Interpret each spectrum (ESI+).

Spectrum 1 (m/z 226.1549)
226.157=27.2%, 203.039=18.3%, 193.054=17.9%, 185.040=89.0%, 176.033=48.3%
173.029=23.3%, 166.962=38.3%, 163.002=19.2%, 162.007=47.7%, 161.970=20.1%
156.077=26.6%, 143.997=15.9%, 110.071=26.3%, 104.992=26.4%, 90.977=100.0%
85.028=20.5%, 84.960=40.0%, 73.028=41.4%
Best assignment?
By mass alone: 156.077 C6H10N3O2+, 110.071 C5H8N3+, 85.028 C4H5O2+, 73.028 C3H5O2+. No formula scored well. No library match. Retention 0.2 min.

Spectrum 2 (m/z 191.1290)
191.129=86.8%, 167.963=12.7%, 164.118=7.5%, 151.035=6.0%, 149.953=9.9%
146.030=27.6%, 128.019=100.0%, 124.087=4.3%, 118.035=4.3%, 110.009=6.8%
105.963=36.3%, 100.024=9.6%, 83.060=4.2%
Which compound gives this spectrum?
Best ion formula, uncertain: C10H15N4+. The call may need more than this one scan. Some main peaks are unassigned, so the spectrum may be mixed. Retention 0.2 min.

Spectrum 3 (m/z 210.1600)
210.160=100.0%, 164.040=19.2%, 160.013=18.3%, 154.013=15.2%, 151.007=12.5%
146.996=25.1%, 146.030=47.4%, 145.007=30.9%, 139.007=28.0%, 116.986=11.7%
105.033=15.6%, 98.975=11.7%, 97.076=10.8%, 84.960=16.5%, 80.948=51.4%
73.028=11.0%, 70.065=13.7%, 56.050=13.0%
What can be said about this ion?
By mass alone: 97.076 C5H9N2+, 70.065 C4H8N+, 56.050 C3H6N+. No formula scored well. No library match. Retention 0.2 min.

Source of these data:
Source given for the study: built environment
Acquired on: Q Exactive
Material: wood surface swab
Setting: teaching building
Surface location: couch_Rarmrest
Method: C18 positive ESI Q Exactive Plus
Extract: 50% ethanol
Dataset: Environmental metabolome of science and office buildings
Keywords: built environment
